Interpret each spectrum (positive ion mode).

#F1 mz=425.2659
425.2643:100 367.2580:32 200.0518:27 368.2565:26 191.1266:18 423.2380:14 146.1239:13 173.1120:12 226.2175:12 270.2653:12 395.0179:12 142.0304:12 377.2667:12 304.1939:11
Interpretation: Best ion formula, uncertain: C20H38N2NaO6+. A better scan would help confirm this. RT 4.5 min.
Peaks:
425.2643: C20H38N2NaO6+ (precursor)
377.2667: C18H37N2O6+ (loss of C2HNa)
304.1939: C18H26NO3+
226.2175: C14H28NO+
200.0518: C6H11NNaO5+
191.1266: C9H19O4+
Structure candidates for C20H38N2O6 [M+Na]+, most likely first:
29% CCCCCCCCCCCC(=O)N(CCO)CCN(CC(=O)O)CC(=O)O
4% CCCCCCCCCCCCN(CCN(CC(=O)O)CC(=O)O)CC(=O)O
67% none of these

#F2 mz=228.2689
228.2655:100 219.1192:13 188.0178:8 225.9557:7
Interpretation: Best ion formula, uncertain: C15H34N+. RT 4.7 min.

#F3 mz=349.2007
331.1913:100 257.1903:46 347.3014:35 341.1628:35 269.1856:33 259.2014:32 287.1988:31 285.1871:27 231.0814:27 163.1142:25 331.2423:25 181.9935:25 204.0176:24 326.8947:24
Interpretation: Composition C20H29O5+; not identified further. Much of the strong signal is not assigned to this ion. RT 4.7 min.

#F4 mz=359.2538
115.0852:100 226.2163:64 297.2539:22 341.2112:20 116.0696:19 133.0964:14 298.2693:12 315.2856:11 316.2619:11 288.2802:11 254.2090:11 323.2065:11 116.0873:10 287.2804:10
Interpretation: Ion C18H35N2O5+, likely [M+H]+ of C18H34N2O5; structure open. Likely class: Carboxylic acids and derivatives. A better scan would help confirm this. RT 4.8 min.
Peaks:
297.2539: C17H33N2O2+ (loss of CH2O3)
254.2090: C15H28NO2+
226.2163: C14H28NO+
133.0964: C5H13N2O2+
116.0696: C5H10NO2+
115.0852: C5H11N2O+

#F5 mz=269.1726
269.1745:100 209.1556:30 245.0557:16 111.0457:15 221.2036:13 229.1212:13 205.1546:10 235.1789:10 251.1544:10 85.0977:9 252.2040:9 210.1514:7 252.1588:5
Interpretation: Composition C13H26NaO4+; not identified further. Another ion of the same compound would help confirm this. RT 5.1 min.

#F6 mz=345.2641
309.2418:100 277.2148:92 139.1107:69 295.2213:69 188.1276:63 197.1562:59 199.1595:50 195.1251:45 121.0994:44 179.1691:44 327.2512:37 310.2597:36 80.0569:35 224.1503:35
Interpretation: Best ion formula, uncertain: C19H37O5+. Much of the strong signal is not assigned to this ion. RT 5.2 min.

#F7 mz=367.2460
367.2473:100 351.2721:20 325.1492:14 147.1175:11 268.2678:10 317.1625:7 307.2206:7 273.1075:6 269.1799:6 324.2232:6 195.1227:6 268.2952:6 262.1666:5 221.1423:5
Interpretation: Best ion formula, uncertain: C19H36NaO5+. Another ion of the same compound would help confirm this. RT 5.2 min.

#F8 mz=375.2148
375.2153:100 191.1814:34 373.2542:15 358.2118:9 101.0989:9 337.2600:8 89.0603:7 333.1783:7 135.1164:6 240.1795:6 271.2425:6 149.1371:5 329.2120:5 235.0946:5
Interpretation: Best ion formula, uncertain: C20H32NaO5+. Another ion of the same compound would help confirm this. RT 5.3 min.

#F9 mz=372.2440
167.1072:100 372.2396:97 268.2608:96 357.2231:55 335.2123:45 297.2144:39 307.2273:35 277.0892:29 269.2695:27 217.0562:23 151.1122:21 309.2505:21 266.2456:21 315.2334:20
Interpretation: Losses from the precursor: C2H5NO2 to 297.2144. RT 5.3 min.

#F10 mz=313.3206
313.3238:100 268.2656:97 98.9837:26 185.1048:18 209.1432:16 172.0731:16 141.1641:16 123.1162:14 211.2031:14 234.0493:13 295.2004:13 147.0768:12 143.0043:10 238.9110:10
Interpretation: Likely N-[3-(dimethylamino)propyl]tetradecanamide, CCCCCCCCCCCCCC(=O)NCCCN(C)C or a close isomer (C19H40N2O, [M+H]+). Likely class: Fatty Acyls. A better scan would help confirm this. RT 5.3 min.
Peaks:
313.3238: C19H41N2O+ (precursor)
268.2656: C17H34NO+ (loss of C2H7N)
211.2031: C14H27O+
141.1641: C10H21+
123.1162: C9H15+
Structure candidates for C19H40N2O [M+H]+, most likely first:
76% N-[3-(dimethylamino)propyl]tetradecanamide, CCCCCCCCCCCCCC(=O)NCCCN(C)C
24% none of these

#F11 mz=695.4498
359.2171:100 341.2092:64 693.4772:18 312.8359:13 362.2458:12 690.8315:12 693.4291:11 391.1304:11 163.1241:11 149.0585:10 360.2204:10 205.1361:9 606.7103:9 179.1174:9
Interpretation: Best ion formula, uncertain: C40H64NaO8+. RT 5.5 min.

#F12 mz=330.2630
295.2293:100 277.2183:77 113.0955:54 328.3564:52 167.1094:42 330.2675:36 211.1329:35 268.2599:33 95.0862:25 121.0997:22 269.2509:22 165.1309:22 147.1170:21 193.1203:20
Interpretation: Best ion formula, uncertain: C18H36NO4+. RT 5.6 min.
Peaks:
295.2293: C18H31O3+ (loss of H2O + NH3)
277.2183: C18H29O2+ (loss of 2 H2O + NH3)
268.2599: C17H34NO+ (loss of CH2O3)
147.1170: C11H15+
121.0997: C9H13+
113.0955: C7H13O+
95.0862: C7H11+

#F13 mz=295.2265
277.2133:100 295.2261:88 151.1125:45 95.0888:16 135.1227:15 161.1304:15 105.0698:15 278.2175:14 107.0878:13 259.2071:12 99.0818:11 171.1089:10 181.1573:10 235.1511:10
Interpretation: Ion C18H31O3+, likely [M+H]+ of C18H30O3; structure open. RT 5.6 min.
Peaks:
295.2261: C18H31O3+ (precursor)
277.2133: C18H29O2+ (loss of H2O)
259.2071: C18H27O+ (loss of 2 H2O)
181.1573: C12H21O+
161.1304: C12H17+
151.1125: C10H15O+
105.0698: C8H9+
99.0818: C6H11O+

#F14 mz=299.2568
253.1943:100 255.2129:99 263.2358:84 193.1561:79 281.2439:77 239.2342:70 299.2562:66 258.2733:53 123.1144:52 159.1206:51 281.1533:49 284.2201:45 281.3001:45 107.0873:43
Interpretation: Best ion formula, uncertain: C18H35O3+. Much of the strong signal is not assigned to this ion. RT 5.6 min.

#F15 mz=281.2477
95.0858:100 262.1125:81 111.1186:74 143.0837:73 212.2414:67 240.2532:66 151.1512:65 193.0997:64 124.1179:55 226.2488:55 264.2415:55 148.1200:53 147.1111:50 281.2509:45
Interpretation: Low-mass fragments fit 111.1186 C8H15+. RT 5.6 min.

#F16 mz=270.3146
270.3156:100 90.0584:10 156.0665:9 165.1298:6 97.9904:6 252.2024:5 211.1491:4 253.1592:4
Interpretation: Best ion formula, uncertain: C18H40N+. RT 5.7 min.

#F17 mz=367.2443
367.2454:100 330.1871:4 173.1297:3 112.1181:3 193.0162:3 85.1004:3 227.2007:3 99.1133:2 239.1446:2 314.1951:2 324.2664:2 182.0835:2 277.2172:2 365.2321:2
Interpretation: Best ion formula, uncertain: C19H36NaO5+. Another ion of the same compound would help confirm this. RT 5.7 min.

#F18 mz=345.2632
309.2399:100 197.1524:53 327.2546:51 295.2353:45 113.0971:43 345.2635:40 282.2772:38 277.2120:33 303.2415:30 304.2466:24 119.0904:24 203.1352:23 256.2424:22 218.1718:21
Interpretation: Best ion formula, uncertain: C19H37O5+. RT 5.7 min.

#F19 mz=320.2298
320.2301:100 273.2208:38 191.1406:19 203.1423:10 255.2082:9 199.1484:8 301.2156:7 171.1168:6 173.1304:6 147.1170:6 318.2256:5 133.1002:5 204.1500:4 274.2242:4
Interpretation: Candidate ion formulas, none certain: C18H30N3O2+ (score 0.23, explains 81%). RT 5.7 min.

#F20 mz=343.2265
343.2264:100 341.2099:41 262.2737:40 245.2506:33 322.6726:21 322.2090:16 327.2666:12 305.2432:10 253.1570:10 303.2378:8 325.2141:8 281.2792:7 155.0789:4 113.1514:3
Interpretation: Best ion formula, uncertain: C20H32NaO3+. Another ion of the same compound would help confirm this. RT 5.8 min.

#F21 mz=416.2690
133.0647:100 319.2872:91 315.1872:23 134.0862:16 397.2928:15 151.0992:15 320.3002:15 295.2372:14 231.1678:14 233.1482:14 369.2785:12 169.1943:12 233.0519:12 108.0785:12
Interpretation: Composition C18H42NO7S+; not identified further. A better scan would help confirm this. RT 5.8 min.
Peaks:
319.2872: C18H39O4+ (loss of H3NO3S)
169.1943: C12H25+
133.0647: C9H9O+

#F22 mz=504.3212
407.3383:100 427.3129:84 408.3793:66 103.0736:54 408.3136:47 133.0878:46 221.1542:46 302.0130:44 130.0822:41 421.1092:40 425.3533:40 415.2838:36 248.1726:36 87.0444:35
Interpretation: Best ion formula, uncertain: C22H50NO9S+. A better scan would help confirm this. RT 5.8 min.

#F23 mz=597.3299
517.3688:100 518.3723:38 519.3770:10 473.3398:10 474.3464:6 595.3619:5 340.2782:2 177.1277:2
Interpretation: Likely CCCCCCCCCCCCOCCOCCOCCOCCOCCOCCOCCOS(=O)(=O)O or a close isomer (C26H54O11S, [M+Na]+). Likely class: Organic sulfuric acids and derivatives. RT 5.9 min.
Peaks:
517.3688: C26H54NaO8+ (loss of SO3)
473.3398: C24H50NaO7+
Structure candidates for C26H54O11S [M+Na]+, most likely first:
70% CCCCCCCCCCCCOCCOCCOCCOCCOCCOCCOCCOS(=O)(=O)O
30% none of these

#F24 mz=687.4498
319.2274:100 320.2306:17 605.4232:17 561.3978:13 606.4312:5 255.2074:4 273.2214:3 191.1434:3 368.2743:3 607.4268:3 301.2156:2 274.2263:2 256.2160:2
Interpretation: Candidate ion formulas, none certain: C40H63O9+ (score 0.13, explains 90%). RT 6.0 min.

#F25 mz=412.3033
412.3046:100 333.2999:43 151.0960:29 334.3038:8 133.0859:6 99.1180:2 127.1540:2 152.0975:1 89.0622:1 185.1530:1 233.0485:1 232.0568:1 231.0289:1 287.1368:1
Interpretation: Ion C21H43NNaO5+, likely [M+Na]+ of C21H43NO5; structure open. Another ion of the same compound would help confirm this. RT 6.1 min.
Peaks:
412.3046: C21H43NNaO5+ (precursor)
333.2999: C19H41O4+ (loss of C2H2NNaO)
151.0960: C6H15O4+
99.1180: C7H15+

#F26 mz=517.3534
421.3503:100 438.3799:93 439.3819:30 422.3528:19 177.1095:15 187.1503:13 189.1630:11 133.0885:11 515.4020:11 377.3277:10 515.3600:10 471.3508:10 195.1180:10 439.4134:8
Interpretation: Composition C31H49O6+; not identified further. A better scan would help confirm this. RT 6.1 min.

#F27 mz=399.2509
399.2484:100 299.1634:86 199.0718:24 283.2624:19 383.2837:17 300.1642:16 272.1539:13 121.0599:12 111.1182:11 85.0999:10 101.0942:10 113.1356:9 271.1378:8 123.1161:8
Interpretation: Tentatively Tri(butoxyethyl)phosphate, CCCCOCCOP(=O)(OCCOCCCC)OCCOCCCC (C18H39O7P, [M+H]+). Likely class: Organic phosphoric acids and derivatives. RT 6.2 min.
Peaks:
399.2484: C18H40O7P+ (precursor)
299.1634: C12H28O6P+
199.0718: C6H16O5P+
123.1161: C9H15+
111.1182: C8H15+
101.0942: C6H13O+
85.0999: C6H13+
Structure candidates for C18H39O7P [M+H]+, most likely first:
75% Tri(butoxyethyl)phosphate, CCCCOCCOP(=O)(OCCOCCCC)OCCOCCCC
5% tris[1-(2-methylpropoxy)ethyl] phosphate, CC(C)COC(C)OP(=O)(OC(C)OCC(C)C)OC(C)OCC(C)C
20% none of these

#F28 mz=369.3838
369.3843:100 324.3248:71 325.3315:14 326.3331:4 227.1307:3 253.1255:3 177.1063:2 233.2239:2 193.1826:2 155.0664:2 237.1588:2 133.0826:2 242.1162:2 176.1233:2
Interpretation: Best ion formula, uncertain: C23H49N2O+. A better scan would help confirm this. RT 6.6 min.
Peaks:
369.3843: C23H49N2O+ (precursor)
324.3248: C21H42NO+ (loss of C2H7N)
Structure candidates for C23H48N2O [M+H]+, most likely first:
24% Stearamidopropyl dimethylamine, CCCCCCCCCCCCCCCCCC(=O)NCCCN(C)C
12% N-[3-(dimethylamino)propyl]-16-methylheptadecanamide, CC(C)CCCCCCCCCCCCCCC(=O)NCCCN(C)C
64% none of these

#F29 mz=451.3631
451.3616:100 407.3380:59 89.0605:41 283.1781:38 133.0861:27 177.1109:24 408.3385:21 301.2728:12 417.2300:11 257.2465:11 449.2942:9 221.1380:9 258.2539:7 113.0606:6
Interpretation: Ion C24H51O7+, likely [M+H]+ of C24H50O7; structure open. A better scan would help confirm this. RT 6.7 min.
Peaks:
451.3616: C24H51O7+ (precursor)
407.3380: C22H47O6+ (loss of C2H4O)
301.2728: C18H37O3+
283.1781: C12H27O7+
257.2465: C16H33O2+
113.0606: C6H9O2+
Structure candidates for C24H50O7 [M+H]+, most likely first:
30% Hexaethylene glycol monododecyl ether, CCCCCCCCCCCCOCCOCCOCCOCCOCCOCCO
8% CCCCCCCOCCOCCOCCOCCOCCOCCOCCCCC
4% CCCCCCCCOCCOCCOCCOCCOCCOCCCCCCO
4% CCCCCCCCOCCOCCOCCOCCOCCOCCOCCCC
3% CCCCCCOCCOCCOCCOCCOCCOCCOCCCCCC
51% none of these

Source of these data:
Sample origin: Homo sapiens
Instrument: maXis
Study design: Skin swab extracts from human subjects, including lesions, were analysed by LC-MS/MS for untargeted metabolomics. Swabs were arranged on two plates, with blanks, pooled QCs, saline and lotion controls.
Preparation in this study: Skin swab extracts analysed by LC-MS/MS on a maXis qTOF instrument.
Material: skin swab extract
Data set: skin swabs
Tags: skin swabs, lesions
